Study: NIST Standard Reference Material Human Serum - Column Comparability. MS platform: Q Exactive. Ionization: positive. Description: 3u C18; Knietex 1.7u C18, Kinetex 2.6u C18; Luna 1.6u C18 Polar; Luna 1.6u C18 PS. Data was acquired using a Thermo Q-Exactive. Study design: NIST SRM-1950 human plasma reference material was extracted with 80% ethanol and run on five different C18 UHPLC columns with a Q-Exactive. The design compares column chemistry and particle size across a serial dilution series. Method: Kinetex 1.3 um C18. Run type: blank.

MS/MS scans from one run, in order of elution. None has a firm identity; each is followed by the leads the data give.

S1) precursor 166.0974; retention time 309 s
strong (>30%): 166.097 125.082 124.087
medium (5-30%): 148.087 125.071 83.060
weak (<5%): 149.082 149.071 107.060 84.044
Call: Ion C8H12N3O+, likely [M+H]+ of C8H11N3O; structure open.
Peak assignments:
83.060: C4H7N2+ (C4H5NO lost)
124.087: C6H10N3+ (C2H2O lost)
125.071: C6H9N2O+ (C2H3N lost)
148.087: C8H10N3+ (H2O lost)
166.097: C8H12N3O+ (precursor)
Structure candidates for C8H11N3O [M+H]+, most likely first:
N-(2,5-dimethylpyrimidin-4-yl)acetamide, CC(=O)Nc1nc(C)ncc1C (in silico) (0.09)
CC(=O)Nc1cnc(C)nc1C (in silico) (0.04)
CC(=O)Nc1nc(C)cnc1C (in silico) (0.04)
none of these (0.83)

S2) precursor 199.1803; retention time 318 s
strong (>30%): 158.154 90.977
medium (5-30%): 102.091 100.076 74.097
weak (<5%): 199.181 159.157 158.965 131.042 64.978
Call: Ion formula probably C11H23N2O+.
Peak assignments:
74.097: C4H12N+
100.076: C5H10NO+ (C6H13N lost)
102.091: C5H12NO+ (C6H11N lost)
158.154: C9H20NO+ (C2H3N lost)
199.181: C11H23N2O+ (precursor)

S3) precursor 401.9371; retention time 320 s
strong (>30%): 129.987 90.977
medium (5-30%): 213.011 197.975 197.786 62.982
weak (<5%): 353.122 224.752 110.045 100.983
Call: Reads as inorganic or metal-containing ion.

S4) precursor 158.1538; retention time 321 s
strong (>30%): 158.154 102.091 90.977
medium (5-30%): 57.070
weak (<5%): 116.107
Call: Ion C9H20NO+, likely [M+H]+ of C9H19NO; structure open.

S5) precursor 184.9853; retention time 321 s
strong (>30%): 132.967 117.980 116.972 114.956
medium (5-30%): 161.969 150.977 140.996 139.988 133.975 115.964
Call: Reads as inorganic or metal-containing ion.

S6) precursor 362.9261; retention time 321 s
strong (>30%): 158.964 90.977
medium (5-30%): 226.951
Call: Reads as salt cluster ion (C5H5O10Na6+).

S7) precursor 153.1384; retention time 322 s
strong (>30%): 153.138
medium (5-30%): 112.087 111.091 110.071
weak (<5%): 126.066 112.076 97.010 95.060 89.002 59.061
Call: The ion is C9H17N2+. A better scan would help confirm this.

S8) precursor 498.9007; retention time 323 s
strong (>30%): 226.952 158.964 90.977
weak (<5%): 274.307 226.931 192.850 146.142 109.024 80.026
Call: Reads as salt cluster ion (C7H3O10F6Na6+).

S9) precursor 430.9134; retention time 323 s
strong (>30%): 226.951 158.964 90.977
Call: Reads as salt cluster ion (C6H6O12Na7+).

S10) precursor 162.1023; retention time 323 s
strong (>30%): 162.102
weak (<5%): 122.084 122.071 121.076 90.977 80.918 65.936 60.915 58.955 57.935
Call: Ion formula probably C9H12N3+.

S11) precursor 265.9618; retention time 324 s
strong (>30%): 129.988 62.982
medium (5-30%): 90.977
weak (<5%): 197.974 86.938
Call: Reads as inorganic or metal-containing ion.

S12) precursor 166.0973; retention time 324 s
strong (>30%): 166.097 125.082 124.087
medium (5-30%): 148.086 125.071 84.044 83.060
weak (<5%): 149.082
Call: Ion C8H12N3O+, likely [M+H]+ of C8H11N3O; structure open.
Peak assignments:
83.060: C4H7N2+ (C4H5NO lost)
84.044: C4H6NO+ (C4H6N2 lost)
124.087: C6H10N3+ (C2H2O lost)
125.071: C6H9N2O+ (C2H3N lost)
148.086: C8H10N3+ (H2O lost)
166.097: C8H12N3O+ (precursor)
Structure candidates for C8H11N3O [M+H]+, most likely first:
N-(2,5-dimethylpyrimidin-4-yl)acetamide, CC(=O)Nc1nc(C)ncc1C (in silico) (0.09)
CC(=O)Nc1cnc(C)nc1C (in silico) (0.04)
CC(=O)Nc1nc(C)cnc1C (in silico) (0.04)
none of these (0.83)

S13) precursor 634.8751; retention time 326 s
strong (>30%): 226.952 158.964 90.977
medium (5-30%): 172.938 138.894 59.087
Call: Reads as inorganic or metal-containing ion.

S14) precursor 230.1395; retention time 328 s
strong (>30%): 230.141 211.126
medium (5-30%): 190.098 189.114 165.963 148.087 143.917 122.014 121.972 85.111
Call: Ion formula probably C12H16N5+. This ion alone may not settle the call.

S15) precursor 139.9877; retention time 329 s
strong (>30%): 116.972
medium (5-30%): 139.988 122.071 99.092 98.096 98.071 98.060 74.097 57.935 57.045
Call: Reads as nickel adduct ion (NiC4H6N2+).

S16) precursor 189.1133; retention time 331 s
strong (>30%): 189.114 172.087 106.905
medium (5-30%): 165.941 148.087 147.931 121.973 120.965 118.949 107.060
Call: Ion formula probably C10H13N4+. A better scan would help confirm this.

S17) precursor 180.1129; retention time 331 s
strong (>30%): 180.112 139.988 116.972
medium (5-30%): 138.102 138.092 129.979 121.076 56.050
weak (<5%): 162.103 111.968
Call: The ion is C9H14N3O+. A better scan would help confirm this.

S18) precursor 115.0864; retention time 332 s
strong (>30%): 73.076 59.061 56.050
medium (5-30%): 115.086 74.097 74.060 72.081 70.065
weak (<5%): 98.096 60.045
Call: Ion C5H11N2O+, likely [M+H]+ of C5H10N2O; structure open.
Peak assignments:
56.050: C3H6N+ (C2H5NO lost)
59.061: C2H7N2+ (C3H4O lost)
70.065: C4H8N+ (CH3NO lost)
72.081: C4H10N+ (HNCO lost)
73.076: C3H9N2+ (C2H2O lost)
74.060: C3H8NO+ (C2H3N lost)
115.086: C5H11N2O+ (precursor)
Structure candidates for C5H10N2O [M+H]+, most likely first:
N-(1-aminopropylidene)acetamide, CCC(N)=NC(C)=O (0.12)
N-ethanimidoyl-N-methylacetamide, CC(=N)N(C)C(C)=O (0.05)
none of these (0.83)

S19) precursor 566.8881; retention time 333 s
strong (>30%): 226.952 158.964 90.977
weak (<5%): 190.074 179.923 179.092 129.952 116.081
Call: Reads as inorganic or metal-containing ion.

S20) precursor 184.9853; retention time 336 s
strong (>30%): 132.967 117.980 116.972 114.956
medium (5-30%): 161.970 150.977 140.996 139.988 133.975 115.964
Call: Reads as inorganic or metal-containing ion.

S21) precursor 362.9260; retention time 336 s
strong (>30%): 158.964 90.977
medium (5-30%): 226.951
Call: Reads as salt cluster ion (C5H5O10Na6+).

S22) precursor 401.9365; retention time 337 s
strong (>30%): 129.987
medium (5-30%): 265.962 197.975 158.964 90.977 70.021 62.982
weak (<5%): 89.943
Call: Reads as inorganic or metal-containing ion.

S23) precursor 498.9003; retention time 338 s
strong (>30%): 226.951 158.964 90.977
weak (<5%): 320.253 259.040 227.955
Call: Reads as salt cluster ion (C7H3O10F6Na6+).

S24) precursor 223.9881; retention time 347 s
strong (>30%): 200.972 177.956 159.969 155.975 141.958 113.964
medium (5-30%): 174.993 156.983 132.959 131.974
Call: Reads as inorganic or metal-containing ion.

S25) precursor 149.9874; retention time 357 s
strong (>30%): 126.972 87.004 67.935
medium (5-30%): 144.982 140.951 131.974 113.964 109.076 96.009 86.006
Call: Reads as inorganic or metal-containing ion. A better scan would help confirm this.

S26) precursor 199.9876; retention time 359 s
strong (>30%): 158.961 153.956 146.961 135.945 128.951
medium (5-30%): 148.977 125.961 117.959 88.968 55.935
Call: Reads as inorganic or metal-containing ion.

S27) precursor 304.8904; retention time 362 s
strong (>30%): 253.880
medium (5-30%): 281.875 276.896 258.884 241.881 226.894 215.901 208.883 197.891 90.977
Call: Reads as inorganic or metal-containing ion.

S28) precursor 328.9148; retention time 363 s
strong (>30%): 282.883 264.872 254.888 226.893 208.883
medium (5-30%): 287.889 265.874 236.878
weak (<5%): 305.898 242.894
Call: Reads as inorganic or metal-containing ion.

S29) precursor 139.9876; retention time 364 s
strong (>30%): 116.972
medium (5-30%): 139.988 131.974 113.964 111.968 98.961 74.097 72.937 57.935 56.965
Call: Reads as inorganic or metal-containing ion.

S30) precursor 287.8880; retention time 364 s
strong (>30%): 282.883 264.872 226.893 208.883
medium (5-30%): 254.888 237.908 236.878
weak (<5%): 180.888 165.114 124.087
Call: Reads as inorganic or metal-containing ion.
